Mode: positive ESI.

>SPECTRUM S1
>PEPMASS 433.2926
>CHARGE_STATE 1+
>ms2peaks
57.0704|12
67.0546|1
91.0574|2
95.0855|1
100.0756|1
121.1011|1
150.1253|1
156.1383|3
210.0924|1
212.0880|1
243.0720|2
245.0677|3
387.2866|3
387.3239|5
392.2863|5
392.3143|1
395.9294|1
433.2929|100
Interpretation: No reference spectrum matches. Formula: undetermined. Neutral losses: CH2O2 to 387.2866. By mass alone: 156.1383 C9H18NO+, 121.1011 C9H13+, 95.0855 C7H11+, 67.0546 C5H7+, 57.0704 C4H9+. Retention time: 5.7 min.

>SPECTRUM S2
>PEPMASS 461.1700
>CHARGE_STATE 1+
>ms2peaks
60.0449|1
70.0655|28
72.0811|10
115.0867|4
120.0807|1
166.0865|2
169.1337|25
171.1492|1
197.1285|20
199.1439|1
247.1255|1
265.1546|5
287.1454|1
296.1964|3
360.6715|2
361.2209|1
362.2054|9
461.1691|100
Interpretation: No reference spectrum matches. Formula: undetermined. By mass alone: 169.1337 C9H17N2O+, 115.0867 C5H11N2O+, 72.0811 C4H10N+, 70.0655 C4H8N+. Retention time: 3.5 min.

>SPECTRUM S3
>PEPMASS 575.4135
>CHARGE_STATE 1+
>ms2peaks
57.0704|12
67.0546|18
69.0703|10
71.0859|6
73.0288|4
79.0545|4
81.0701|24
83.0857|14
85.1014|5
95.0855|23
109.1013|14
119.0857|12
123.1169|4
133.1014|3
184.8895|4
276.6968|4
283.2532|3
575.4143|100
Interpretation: Ion formula probably C29H60NaO9+. Another ion of the same compound would help confirm this. Estimated probability 0.71. Retention time: 5.6 min.
Peaks:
57.0704 C4H9+
67.0546 C5H7+
69.0703 C5H9+
71.0859 C5H11+
73.0288 C3H5O2+
79.0545 C6H7+
81.0701 C6H9+
83.0857 C6H11+
85.1014 C6H13+
95.0855 C7H11+
109.1013 C8H13+
119.0857 C9H11+
123.1169 C9H15+
133.1014 C10H13+
575.4143 C29H60NaO9+ precursor

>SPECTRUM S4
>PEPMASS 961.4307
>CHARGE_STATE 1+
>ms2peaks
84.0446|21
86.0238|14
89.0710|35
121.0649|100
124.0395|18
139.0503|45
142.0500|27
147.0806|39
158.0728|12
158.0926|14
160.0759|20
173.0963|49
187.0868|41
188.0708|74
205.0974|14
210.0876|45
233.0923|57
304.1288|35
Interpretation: Ion formula probably C47H61N8O14+. Estimated probability 0.66. Retention time: 3.6 min.
Possible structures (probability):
COc1ccc(C=CCCCCC(C)C(O)C(O)C2NC(=O)CC(O)CNC(=O)CNC(=O)C(Cc3c(C(=O)O)[nH]c4ccccc34)NC(=O)CN(C)C(=O)C=C3NC(=O)CC3NC(=O)C2O)cc1 as [M+H]+ 0.20
COc1ccc(C=CCCCCC(C)C(O)C(O)C2NC(=O)CC(O)CNC(=O)CNC(=O)C(Cc3c(C(=O)O)[nH]c4ccccc34)NC(=O)CN(C)C(=O)CC3(O)NC(=O)CC3NC(=O)C2O)cc1 as [M+H-H2O]+ 0.04
not listed 0.76
Peaks:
84.0446 C4H6NO+
86.0238 C3H4NO2+
89.0710 C3H9N2O+
121.0649 C8H9O+
124.0395 C6H6NO2+
139.0503 C6H7N2O2+
142.0500 C6H8NO3+
147.0806 C10H11O+
158.0728 C11H10O+•
158.0926 C6H12N3O2+
160.0759 C10H10NO+
173.0963 C12H13O+
187.0868 C11H11N2O+
188.0708 C11H10NO2+
205.0974 C11H13N2O2+
210.0876 C9H12N3O3+
233.0923 C12H13N2O3+
304.1288 C15H18N3O4+

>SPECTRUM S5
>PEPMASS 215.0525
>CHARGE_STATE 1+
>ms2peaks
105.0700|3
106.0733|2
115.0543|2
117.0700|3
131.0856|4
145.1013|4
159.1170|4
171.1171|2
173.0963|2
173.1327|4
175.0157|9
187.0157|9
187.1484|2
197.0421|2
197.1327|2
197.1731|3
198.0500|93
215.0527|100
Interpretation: Ion formula probably C13H11OS+. This spectrum alone may not be enough to confirm it. Estimated probability 0.80. Retention time: 3.6 min.
Possible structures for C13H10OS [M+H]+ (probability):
9H-thioxanthene 10-oxide, O=S1c2ccccc2Cc2ccccc21 0.13
1-methyldibenzothiophene 5-oxide, Cc1cccc2c1-c1ccccc1S2=O 0.07
2-methyldibenzothiophene 5-oxide, Cc1ccc2c(c1)-c1ccccc1S2=O 0.06
not listed 0.74
Peaks:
198.0500 C13H10S+•
215.0527 C13H11OS+ precursor

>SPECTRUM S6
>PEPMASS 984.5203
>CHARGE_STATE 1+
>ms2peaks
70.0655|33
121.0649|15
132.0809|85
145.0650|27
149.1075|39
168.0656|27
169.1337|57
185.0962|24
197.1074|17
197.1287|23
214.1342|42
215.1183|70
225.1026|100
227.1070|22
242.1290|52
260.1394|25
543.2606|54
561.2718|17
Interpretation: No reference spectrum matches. Formula: undetermined. By mass alone: 169.1337 C9H17N2O+, 168.0656 C8H10NO3+, 149.1075 C9H13N2+, 132.0809 C9H10N+, 121.0649 C8H9O+, 70.0655 C4H8N+. Retention time: 4.4 min.

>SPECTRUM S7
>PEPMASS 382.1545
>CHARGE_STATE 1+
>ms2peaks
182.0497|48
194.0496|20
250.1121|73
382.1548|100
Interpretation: [M+H]+ of C16H23N5O4S, probably CSc1nc(NCC=C(C)C)c2ncn(C3OC(CO)C(O)C3O)c2n1. Likely class: Purine nucleosides. Estimated probability 0.78. Retention time: 3.7 min.
Possible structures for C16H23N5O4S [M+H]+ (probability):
CSc1nc(NCC=C(C)C)c2ncn(C3OC(CO)C(O)C3O)c2n1 0.78
not listed 0.22
Peaks:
182.0497 C6H8N5S+
194.0496 C7H8N5S+
250.1121 C11H16N5S+ (piece *n1cnc2c(NCC=C(C)C)nc(SC)nc21)
382.1548 C16H24N5O4S+ precursor

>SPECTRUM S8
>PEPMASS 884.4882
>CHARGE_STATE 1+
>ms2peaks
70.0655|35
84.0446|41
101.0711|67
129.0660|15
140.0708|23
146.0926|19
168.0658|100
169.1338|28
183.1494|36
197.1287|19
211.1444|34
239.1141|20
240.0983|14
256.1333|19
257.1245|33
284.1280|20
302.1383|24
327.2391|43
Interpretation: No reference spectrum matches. Formula: undetermined. By mass alone: 169.1338 C9H17N2O+, 168.0658 C8H10NO3+, 140.0708 C7H10NO2+, 129.0660 C5H9N2O2+, 101.0711 C4H9N2O+, 84.0446 C4H6NO+, 70.0655 C4H8N+. Retention time: 3.6 min.

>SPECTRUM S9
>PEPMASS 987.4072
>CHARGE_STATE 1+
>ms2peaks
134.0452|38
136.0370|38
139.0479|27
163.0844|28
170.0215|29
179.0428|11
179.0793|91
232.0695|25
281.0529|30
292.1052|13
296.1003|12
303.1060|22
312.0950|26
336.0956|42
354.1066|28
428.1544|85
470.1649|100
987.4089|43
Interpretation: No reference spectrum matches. Formula: undetermined. Retention time: 3.7 min.

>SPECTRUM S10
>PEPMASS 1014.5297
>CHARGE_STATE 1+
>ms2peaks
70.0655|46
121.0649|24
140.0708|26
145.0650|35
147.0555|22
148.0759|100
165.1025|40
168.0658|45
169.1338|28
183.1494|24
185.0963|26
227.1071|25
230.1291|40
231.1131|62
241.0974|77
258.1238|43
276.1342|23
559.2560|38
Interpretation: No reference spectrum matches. Formula: undetermined. By mass alone: 169.1338 C9H17N2O+, 168.0658 C8H10NO3+, 165.1025 C9H13N2O+, 140.0708 C7H10NO2+, 121.0649 C8H9O+, 70.0655 C4H8N+. Retention time: 3.9 min.

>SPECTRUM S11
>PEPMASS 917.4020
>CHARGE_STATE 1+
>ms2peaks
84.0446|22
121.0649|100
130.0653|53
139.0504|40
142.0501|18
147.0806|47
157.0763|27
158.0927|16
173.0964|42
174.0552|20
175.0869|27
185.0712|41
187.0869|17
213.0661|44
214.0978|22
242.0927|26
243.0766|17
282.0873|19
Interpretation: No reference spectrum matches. Formula: undetermined. By mass alone: 157.0763 C10H9N2+, 142.0501 C6H8NO3+, 139.0504 C6H7N2O2+, 130.0653 C9H8N+, 121.0649 C8H9O+, 84.0446 C4H6NO+. Retention time: 3.8 min.

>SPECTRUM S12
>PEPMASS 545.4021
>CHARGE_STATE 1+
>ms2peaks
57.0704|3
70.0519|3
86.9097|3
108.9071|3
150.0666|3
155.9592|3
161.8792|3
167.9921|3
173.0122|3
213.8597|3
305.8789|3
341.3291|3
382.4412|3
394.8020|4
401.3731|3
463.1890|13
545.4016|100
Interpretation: Ion formula probably C28H58NaO8+. Another ion of the same compound would help confirm this. Retention time: 5.7 min.

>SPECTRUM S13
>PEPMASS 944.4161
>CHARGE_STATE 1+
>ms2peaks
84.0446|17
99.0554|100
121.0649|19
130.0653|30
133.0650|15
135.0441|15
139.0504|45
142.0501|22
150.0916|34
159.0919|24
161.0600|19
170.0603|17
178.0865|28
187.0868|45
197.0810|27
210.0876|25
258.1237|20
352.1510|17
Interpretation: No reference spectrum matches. Formula: undetermined. By mass alone: 159.0919 C10H11N2+, 150.0916 C9H12NO+, 142.0501 C6H8NO3+, 139.0504 C6H7N2O2+, 130.0653 C9H8N+, 121.0649 C8H9O+, 99.0554 C4H7N2O+, 84.0446 C4H6NO+. Retention time: 3.6 min.

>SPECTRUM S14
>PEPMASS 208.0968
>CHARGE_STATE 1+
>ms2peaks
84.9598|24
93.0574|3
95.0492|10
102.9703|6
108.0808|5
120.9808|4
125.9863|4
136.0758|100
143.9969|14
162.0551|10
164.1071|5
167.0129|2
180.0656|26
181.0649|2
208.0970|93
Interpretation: Ion C11H14NO3+, likely [M+H]+ of C11H13NO3; structure open. Estimated probability 0.75. Retention time: 3.4 min.
Possible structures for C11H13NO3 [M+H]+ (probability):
ethyl 4-[formyl(methyl)amino]benzoate, CCOC(=O)c1ccc(N(C)C=O)cc1 0.29
ethyl N-(4-formylphenyl)-N-methylcarbamate, CCOC(=O)N(C)c1ccc(C=O)cc1 0.04
not listed 0.67
Peaks:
95.0492 C6H7O+
108.0808 C7H10N+
136.0758 C8H10NO+ loss of C3H4O2
162.0551 C9H8NO2+ loss of C2H6O
164.1071 C10H14NO+ loss of CO2
180.0656 C9H10NO3+ loss of C2H4
208.0970 C11H14NO3+ precursor

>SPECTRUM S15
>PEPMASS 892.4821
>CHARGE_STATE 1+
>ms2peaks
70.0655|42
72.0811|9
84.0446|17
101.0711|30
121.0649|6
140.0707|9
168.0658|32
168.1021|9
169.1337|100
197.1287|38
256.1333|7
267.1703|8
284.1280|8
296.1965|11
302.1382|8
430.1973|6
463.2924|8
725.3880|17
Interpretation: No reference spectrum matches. Formula: undetermined. By mass alone: 169.1337 C9H17N2O+, 168.0658 C8H10NO3+, 140.0707 C7H10NO2+, 121.0649 C8H9O+, 101.0711 C4H9N2O+, 84.0446 C4H6NO+, 72.0811 C4H10N+, 70.0655 C4H8N+. Retention time: 3.8 min.

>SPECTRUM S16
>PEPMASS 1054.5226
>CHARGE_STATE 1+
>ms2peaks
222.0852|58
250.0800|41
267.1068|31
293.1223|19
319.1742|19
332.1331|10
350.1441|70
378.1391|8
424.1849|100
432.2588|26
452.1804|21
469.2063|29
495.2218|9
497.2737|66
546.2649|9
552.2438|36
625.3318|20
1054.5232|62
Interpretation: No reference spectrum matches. Formula: undetermined. Retention time: 4.0 min.

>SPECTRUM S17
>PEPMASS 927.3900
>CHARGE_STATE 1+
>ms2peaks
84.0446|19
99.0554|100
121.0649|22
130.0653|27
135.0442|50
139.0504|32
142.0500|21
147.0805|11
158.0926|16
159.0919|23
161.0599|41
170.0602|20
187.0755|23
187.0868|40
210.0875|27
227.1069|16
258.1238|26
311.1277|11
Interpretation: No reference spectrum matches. Formula: undetermined. By mass alone: 159.0919 C10H11N2+, 142.0500 C6H8NO3+, 139.0504 C6H7N2O2+, 130.0653 C9H8N+, 121.0649 C8H9O+, 99.0554 C4H7N2O+, 84.0446 C4H6NO+. Retention time: 3.8 min.

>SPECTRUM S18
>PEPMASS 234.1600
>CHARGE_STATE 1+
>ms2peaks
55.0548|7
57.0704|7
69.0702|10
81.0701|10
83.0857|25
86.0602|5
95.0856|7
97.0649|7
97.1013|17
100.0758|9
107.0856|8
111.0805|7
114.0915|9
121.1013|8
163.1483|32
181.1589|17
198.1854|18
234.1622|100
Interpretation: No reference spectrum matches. Formula: undetermined. By mass alone: 163.1483 C12H19+, 121.1013 C9H13+, 114.0915 C6H12NO+, 111.0805 C7H11O+, 107.0856 C8H11+, 100.0758 C5H10NO+, 97.1013 C7H13+, 97.0649 C6H9O+, 95.0856 C7H11+, 86.0602 C4H8NO+, 83.0857 C6H11+, 81.0701 C6H9+, 69.0702 C5H9+, 57.0704 C4H9+, 55.0548 C4H7+. Retention time: 4.9 min.

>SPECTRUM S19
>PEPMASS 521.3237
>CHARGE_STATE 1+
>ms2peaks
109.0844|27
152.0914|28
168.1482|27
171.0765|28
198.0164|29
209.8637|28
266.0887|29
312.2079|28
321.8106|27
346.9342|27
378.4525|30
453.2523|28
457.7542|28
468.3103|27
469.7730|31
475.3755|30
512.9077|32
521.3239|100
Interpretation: Ion formula C31H46NaO5+; adduct and structure open. Another ion of the same compound would help confirm this. Retention time: 5.8 min.

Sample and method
Species: Methylobacter tundripaludum
Acquired on: Q-Exactive
Preparation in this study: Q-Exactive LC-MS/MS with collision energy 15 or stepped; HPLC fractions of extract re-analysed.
Method: stepped collision energy
Title: Methylobacter Natural Product Discovery
